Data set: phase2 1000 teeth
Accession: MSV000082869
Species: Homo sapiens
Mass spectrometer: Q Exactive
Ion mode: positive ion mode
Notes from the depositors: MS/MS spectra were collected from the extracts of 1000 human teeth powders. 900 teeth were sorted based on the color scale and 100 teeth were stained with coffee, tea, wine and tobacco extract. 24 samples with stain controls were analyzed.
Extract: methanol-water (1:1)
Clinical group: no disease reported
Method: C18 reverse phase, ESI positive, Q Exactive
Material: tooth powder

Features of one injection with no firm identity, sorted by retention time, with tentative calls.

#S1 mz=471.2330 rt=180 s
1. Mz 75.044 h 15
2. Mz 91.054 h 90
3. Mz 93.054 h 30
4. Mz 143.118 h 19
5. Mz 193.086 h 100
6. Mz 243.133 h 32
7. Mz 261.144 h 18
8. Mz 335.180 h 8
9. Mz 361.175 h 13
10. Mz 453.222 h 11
Tentative formulas, best first: C22H35N2O9+, score 0.54. The first would be C22H34N2O9 as [M+H]+. Precursor loses H2O to 453.222. By mass alone: 93.054 C3H9O3+, 91.054 C7H7+, 75.044 C3H7O2+. Often a marker: 91.054 (benzyl or tropylium); isomers are possible.

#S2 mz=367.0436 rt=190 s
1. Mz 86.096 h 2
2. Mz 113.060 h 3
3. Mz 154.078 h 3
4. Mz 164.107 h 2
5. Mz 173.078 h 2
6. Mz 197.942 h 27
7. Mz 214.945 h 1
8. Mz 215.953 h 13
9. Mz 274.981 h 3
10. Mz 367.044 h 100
Likely inorganic or metal-containing ion. Confidence 0.80.

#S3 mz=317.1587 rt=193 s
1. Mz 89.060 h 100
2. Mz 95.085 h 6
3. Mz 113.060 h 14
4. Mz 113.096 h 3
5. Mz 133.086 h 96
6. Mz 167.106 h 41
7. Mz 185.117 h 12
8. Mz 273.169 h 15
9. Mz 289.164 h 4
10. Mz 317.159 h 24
Tentative composition C15H25O7+. Confidence 0.79.

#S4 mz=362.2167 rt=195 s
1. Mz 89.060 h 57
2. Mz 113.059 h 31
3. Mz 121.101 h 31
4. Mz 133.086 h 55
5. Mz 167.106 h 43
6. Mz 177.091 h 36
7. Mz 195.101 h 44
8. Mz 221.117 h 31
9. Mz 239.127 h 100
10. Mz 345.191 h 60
Likely formula C17H28O7 ([M+NH4]+, ion C17H32NO7+). Confidence 0.84.

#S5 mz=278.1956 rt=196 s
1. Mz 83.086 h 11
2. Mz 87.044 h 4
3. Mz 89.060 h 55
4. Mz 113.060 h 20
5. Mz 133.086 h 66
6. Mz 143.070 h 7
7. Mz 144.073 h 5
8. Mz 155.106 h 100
Likely formula C13H24O5 ([M+NH4]+, ion C13H28NO5+). Confidence 0.85.

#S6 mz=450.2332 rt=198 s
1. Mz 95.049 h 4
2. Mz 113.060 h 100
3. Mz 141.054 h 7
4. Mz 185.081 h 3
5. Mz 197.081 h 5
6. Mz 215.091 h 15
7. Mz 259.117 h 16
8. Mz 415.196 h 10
Tentative composition C20H36NO10+. A better scan would help confirm this. Confidence 0.75.

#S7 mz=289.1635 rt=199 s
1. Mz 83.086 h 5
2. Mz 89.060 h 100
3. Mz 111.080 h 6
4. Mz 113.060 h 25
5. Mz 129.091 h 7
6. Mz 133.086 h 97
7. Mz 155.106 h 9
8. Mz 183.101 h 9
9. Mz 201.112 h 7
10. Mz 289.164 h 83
Likely formula C14H24O6 ([M+H]+, ion C14H25O6+). A better scan would help confirm this. Confidence 0.85.

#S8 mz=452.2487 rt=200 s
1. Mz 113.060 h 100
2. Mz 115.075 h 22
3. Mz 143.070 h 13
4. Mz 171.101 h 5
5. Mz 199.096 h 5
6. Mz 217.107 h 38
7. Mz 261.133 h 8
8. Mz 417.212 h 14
Tentative composition C20H38NO10+. Another ion of the same compound would help confirm this. Confidence 0.54.

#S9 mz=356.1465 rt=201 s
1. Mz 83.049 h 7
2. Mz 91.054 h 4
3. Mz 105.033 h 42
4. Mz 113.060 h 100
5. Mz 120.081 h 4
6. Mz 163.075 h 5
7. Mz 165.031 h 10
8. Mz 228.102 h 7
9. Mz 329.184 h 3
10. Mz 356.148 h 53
Tentative formulas, best first: C18H23NNaO5+, score 0.12.

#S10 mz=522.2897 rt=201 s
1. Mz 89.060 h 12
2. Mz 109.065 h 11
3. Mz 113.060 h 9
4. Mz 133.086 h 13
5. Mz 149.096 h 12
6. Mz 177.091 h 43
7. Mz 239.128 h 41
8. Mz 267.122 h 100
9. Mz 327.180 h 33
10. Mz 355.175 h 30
Likely formula C24H40O11 ([M+NH4]+, ion C24H44NO11+). Confidence 0.85.

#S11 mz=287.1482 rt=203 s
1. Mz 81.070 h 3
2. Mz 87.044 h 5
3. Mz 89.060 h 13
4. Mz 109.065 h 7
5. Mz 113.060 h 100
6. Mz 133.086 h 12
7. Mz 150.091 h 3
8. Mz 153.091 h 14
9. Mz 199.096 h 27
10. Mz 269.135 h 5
Likely formula C14H22O6 ([M+H]+, ion C14H23O6+). A better scan would help confirm this. Confidence 0.80.

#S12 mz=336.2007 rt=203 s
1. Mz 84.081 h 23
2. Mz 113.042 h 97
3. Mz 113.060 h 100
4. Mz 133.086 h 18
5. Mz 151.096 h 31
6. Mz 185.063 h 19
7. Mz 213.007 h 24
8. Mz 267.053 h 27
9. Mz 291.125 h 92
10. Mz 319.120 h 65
The ion is C15H30NO7+. Much of the strong signal is not assigned to this ion.

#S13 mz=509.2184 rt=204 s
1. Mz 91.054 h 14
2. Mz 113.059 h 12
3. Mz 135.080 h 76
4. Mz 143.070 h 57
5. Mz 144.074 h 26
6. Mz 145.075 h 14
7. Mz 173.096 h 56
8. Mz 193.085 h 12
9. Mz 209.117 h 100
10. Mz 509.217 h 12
By mass alone: 145.075 C9H9N2+, 91.054 C7H7+.

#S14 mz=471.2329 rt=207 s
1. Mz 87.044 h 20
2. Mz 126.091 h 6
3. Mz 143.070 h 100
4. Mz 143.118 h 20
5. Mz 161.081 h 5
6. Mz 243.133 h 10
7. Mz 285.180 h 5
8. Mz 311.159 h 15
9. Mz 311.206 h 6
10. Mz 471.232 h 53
Tentative composition C25H36NaO7+. Another ion of the same compound would help confirm this. Confidence 0.61.

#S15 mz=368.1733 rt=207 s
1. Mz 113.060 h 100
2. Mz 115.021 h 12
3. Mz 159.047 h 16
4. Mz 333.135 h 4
Tentative formulas, best first: C15H30NO7S+, score 0.35.

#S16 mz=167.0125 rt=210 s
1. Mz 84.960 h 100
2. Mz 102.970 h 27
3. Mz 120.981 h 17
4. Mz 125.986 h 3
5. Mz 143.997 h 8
Likely inorganic or metal-containing ion. Confidence 0.80.

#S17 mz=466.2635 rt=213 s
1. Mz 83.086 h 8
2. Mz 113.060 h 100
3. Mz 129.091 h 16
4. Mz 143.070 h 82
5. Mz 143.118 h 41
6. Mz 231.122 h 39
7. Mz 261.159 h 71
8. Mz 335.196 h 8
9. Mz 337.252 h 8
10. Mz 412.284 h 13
Tentative composition C21H40NO10+. Confidence 0.60.
Candidates for C21H36O10 [M+NH4]+, with the chance of each: CC(=O)OC1CC(OC2C(O)CC(OC3C(O)CC(C)OC3C)OC2C)OC(C)C1O (5%); CC(=O)OC1C(O)CC(OC2C(O)CC(OC3C(O)CC(C)OC3C)OC2C)OC1C (4%); COC1CC(OC2CCC(OC3CC(O)C(O)C(C)O3)C(C)O2)C(OC(C)=O)C(C)O1 (3%); something else (88%)

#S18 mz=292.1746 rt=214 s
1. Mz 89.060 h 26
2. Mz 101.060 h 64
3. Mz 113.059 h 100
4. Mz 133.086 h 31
Tentative composition C13H26NO6+. Confidence 0.76.

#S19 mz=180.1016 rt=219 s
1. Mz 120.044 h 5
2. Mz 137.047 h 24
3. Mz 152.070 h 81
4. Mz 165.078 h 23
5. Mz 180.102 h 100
Tentatively ethyl 4-(methylamino)benzoate, CCOC(=O)c1ccc(NC)cc1 (C10H13NO2, [M+H]+). Likely class: Benzene and substituted derivatives. Confidence 0.54.
Candidates for C10H13NO2 [M+H]+, with the chance of each: ethyl 4-(methylamino)benzoate, CCOC(=O)c1ccc(NC)cc1 (54%); something else (46%)

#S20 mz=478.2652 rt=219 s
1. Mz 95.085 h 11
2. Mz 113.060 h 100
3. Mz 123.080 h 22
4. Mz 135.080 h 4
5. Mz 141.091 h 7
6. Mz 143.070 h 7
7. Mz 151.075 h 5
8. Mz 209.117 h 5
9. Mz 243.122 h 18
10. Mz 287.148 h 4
Tentative formulas, best first: C22H40NO10+, score 0.31. By mass alone: 95.085 C7H11+.

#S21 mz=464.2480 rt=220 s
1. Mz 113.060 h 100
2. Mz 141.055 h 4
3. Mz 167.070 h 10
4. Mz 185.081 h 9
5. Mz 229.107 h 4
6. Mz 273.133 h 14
Likely formula C21H34O10 ([M+NH4]+, ion C21H38NO10+). Confidence 0.86.

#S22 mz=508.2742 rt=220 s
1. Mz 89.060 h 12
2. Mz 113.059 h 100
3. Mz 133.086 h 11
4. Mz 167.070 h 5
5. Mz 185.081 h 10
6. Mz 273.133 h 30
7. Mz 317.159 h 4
Likely formula C23H38O11 ([M+NH4]+, ion C23H42NO11+). Confidence 0.85.

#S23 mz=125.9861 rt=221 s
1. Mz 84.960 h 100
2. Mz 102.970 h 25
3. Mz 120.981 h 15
Probably not a sample metabolite as such: calcium adduct ion, CaC3H4NO2+. Confidence 0.65.

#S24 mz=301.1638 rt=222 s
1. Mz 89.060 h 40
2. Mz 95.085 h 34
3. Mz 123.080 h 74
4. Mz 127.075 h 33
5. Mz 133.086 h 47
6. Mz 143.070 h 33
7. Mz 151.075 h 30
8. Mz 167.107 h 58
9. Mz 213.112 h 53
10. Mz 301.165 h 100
Tentative formulas, best first: C15H25O6+, score 0.51. The first would be C15H24O6 as [M+H]+. By mass alone: 95.085 C7H11+, 89.060 C4H9O2+. Often a marker: 89.060 (polyethylene glycol unit); isomers are possible.

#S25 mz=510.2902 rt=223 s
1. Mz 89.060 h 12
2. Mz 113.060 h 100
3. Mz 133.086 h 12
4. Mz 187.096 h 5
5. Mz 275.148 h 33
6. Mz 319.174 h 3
Likely formula C23H40O11 ([M+NH4]+, ion C23H44NO11+). Confidence 0.75.

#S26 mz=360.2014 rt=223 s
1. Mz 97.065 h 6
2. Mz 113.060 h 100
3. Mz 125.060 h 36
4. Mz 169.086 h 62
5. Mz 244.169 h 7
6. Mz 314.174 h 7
Tentative formulas, best first: C17H30NO7+, score 0.76.

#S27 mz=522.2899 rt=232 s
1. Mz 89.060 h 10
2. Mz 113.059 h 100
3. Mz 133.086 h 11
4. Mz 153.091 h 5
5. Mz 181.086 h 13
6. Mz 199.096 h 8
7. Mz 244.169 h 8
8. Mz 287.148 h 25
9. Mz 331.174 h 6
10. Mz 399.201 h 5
Likely formula C24H40O11 ([M+NH4]+, ion C24H44NO11+). Likely class: Carboxylic acids and derivatives. Confidence 0.87.

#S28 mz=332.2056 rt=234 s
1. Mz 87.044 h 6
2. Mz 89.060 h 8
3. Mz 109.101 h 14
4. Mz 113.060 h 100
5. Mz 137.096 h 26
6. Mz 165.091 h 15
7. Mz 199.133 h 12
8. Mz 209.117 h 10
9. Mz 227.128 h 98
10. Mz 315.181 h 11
Tentative composition C16H30NO6+. A better scan would help confirm this. Confidence 0.77.

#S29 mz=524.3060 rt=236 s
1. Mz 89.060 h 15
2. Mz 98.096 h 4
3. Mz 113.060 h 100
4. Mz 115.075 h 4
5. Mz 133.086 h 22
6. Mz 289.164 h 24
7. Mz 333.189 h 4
Tentative formulas, best first: C24H46NO11+, score 0.57. The first would be C24H42O11 as [M+NH4]+. By mass alone: 89.060 C4H9O2+.

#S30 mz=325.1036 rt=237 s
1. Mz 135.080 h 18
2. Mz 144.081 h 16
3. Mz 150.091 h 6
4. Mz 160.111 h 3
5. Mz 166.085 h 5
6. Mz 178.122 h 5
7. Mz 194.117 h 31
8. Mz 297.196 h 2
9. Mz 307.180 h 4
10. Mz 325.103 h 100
Tentative composition C17H18NaO5+. A better scan would help confirm this.

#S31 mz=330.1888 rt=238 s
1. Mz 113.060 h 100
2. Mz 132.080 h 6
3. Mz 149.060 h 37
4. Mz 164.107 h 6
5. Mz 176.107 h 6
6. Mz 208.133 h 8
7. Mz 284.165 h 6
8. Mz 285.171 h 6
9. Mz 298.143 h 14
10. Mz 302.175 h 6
Tentative composition C16H28NO6+. Another ion of the same compound would help confirm this. Confidence 0.63.

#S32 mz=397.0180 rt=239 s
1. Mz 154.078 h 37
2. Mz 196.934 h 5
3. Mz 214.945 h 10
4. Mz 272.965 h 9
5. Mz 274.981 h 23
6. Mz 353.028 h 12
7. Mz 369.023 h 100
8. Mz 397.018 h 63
Precursor loses CO to 369.023, CO2 to 353.028.

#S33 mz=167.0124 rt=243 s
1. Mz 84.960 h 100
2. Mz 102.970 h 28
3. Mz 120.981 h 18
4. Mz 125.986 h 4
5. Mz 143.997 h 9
Likely inorganic or metal-containing ion. Confidence 0.80.

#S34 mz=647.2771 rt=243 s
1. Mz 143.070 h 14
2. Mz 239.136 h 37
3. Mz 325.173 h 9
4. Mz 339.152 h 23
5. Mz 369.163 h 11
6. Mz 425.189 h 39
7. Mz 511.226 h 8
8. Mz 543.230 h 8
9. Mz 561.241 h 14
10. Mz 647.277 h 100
No confident match or formula.
